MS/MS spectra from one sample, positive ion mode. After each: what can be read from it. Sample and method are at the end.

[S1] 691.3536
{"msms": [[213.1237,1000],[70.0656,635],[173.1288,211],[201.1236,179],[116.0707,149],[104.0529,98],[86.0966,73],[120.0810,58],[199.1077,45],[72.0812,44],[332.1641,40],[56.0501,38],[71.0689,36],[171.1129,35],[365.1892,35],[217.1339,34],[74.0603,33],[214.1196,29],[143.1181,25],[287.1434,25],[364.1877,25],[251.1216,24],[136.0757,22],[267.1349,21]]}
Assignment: Fragments with one fitting formula: 173.1288 C8H17N2O2+, 120.0810 C8H10N+, 116.0707 C5H10NO2+, 86.0966 C5H12N+, 70.0656 C4H8N+. Often a marker: 70.0656 (proline immonium); isomers are possible. Candidate ion formulas, none certain: C46H47N2O4+ (89% of fragment height). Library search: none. Observed at 372 s.

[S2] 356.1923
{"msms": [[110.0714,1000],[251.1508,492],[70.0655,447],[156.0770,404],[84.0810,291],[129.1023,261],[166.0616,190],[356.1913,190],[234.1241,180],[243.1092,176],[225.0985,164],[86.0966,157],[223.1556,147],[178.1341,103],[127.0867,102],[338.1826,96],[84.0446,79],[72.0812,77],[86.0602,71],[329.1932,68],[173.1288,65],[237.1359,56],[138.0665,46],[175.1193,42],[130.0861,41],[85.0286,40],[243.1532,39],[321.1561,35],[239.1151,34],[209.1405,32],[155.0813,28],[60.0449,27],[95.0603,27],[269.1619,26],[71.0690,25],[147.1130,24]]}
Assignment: Ion formula probably C15H26N5O5+. Observed at 66 s.
Assigned peaks: m/z 70.0655 C4H8N+ | m/z 72.0812 C4H10N+ | m/z 84.0446 C4H6NO+ | m/z 84.0810 C5H10N+ | m/z 85.0286 C4H5O2+ | m/z 86.0602 C4H8NO+ | m/z 86.0966 C5H12N+ | m/z 110.0714 C5H8N3+ | m/z 127.0867 C6H11N2O+ | m/z 129.1023 C6H13N2O+ | m/z 130.0861 C6H12NO2+ | m/z 138.0665 C6H8N3O+ | m/z 156.0770 C6H10N3O2+ | m/z 166.0616 C7H8N3O2+ (C8H18N2O3 lost) | m/z 173.1288 C8H17N2O2+ (C7H9N3O3 lost) | m/z 175.1193 C6H15N4O2+ (C9H11NO3 lost) | m/z 178.1341 C10H16N3+ (C5H10N2O5 lost) | m/z 223.1556 C11H19N4O+ (C4H7NO4 lost) | m/z 225.0985 C9H13N4O3+ (C6H13NO2 lost) | m/z 234.1241 C12H16N3O2+ (C3H10N2O3 lost) | m/z 243.1092 C9H15N4O4+ (C6H11NO lost) | m/z 251.1508 C12H19N4O2+ (C3H7NO3 lost) | m/z 338.1826 C15H24N5O4+ (H2O lost) | m/z 356.1913 C15H26N5O5+ (precursor)

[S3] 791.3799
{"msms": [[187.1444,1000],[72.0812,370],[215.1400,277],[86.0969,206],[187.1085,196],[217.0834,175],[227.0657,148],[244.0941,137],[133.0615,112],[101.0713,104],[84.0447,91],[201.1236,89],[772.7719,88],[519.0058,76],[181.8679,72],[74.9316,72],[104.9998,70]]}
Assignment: C32H55N8O15+; most likely C32H54N8O15 as [M+H]+. No structure assigned. Likely class: Carboxylic acids and derivatives. Observed at 225 s.
Assigned peaks: m/z 72.0812 C4H10N+ | m/z 84.0447 C4H6NO+ | m/z 86.0969 C5H12N+ | m/z 101.0713 C4H9N2O+ | m/z 133.0615 C4H9N2O3+ | m/z 187.1085 C8H15N2O3+ | m/z 187.1444 C9H19N2O2+ | m/z 201.1236 C9H17N2O3+ | m/z 215.1400 C10H19N2O3+ | m/z 217.0834 C9H9N6O+ | m/z 227.0657 C9H11N2O5+

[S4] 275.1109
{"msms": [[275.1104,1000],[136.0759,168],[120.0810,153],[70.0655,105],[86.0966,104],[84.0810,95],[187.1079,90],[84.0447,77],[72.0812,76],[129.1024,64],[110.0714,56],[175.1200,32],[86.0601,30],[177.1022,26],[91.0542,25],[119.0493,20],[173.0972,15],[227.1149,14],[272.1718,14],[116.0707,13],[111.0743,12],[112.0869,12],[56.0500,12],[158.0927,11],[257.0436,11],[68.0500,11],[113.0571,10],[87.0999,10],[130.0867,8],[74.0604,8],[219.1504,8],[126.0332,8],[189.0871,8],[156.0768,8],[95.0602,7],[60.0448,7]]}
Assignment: Fragments with one fitting formula: 158.0927 C6H12N3O2+, 136.0759 C8H10NO+, 130.0867 C6H12NO2+, 129.1024 C6H13N2O+, 120.0810 C8H10N+, 116.0707 C5H10NO2+, 112.0869 C5H10N3+, 110.0714 C5H8N3+, 91.0542 C7H7+, 86.0966 C5H12N+, 86.0601 C4H8NO+, 84.0810 C5H10N+, 84.0447 C4H6NO+, 72.0812 C4H10N+, 70.0655 C4H8N+, 68.0500 C4H6N+, 56.0500 C3H6N+. Often a marker: 136.0759 (tyrosine immonium), 120.0810 (phenylalanine immonium), 110.0714 (histidine immonium); isomers are possible. No formula scored well. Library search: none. Observed at 94 s.

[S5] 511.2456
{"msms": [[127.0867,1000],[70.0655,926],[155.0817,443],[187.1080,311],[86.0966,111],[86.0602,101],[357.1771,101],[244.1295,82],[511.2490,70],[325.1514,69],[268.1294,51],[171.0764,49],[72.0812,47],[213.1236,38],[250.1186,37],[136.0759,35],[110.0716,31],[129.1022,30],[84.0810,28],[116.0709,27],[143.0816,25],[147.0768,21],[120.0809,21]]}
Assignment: Fragments with one fitting formula: 155.0817 C7H11N2O2+, 127.0867 C6H11N2O+, 86.0966 C5H12N+, 86.0602 C4H8NO+, 70.0655 C4H8N+. Often a marker: 70.0655 (proline immonium); isomers are possible. No formula scored well. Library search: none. Observed at 73 s.

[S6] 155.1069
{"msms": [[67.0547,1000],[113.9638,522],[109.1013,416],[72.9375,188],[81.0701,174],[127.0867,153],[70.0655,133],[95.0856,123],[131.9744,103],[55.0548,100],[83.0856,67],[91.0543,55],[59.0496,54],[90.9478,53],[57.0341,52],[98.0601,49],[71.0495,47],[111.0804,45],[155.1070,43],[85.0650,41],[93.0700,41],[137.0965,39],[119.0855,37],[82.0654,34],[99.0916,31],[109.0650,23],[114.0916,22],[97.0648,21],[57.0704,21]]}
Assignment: Losses from the precursor: CH2O2 to 109.1013, C2H4O2 to 95.0856. Fragments with one fitting formula: 127.0867 C6H11N2O+, 109.1013 C8H13+, 95.0856 C7H11+, 83.0856 C6H11+, 81.0701 C6H9+, 67.0547 C5H7+, 59.0496 C3H7O+, 57.0341 C3H5O+, 55.0548 C4H7+. No formula scored well. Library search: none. Observed at 524 s.

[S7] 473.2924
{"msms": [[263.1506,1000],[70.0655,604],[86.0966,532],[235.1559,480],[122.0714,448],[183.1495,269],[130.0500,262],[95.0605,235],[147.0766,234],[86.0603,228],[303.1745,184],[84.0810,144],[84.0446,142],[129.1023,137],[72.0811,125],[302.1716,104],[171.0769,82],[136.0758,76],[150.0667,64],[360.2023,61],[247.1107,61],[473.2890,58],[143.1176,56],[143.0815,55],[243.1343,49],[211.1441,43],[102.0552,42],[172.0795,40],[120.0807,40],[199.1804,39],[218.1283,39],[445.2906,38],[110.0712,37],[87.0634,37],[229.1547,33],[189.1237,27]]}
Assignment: Fragments with one fitting formula: 171.0769 C7H11N2O3+, 147.0766 C5H11N2O3+, 143.1176 C7H15N2O+, 143.0815 C6H11N2O2+, 136.0758 C8H10NO+, 130.0500 C5H8NO3+, 129.1023 C6H13N2O+, 122.0714 C6H8N3+, 95.0605 C5H7N2+, 86.0966 C5H12N+, 86.0603 C4H8NO+, 84.0810 C5H10N+, 84.0446 C4H6NO+, 72.0811 C4H10N+, 70.0655 C4H8N+. Often a marker: 86.0966 (leucine or isoleucine immonium), 70.0655 (proline immonium); isomers are possible. No formula scored well. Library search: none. Observed at 307 s.

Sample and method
Source given for the study: 818|Bacteroides thetaiotaomicron
Acquired on: Q Exactive
Sample metadata: time: 72 h; treatment: Burger extract; extract: C18 SPE, methanol-water (1:1); method: C18 reverse phase, positive mode, Q Exactive; medium: PSB
Project: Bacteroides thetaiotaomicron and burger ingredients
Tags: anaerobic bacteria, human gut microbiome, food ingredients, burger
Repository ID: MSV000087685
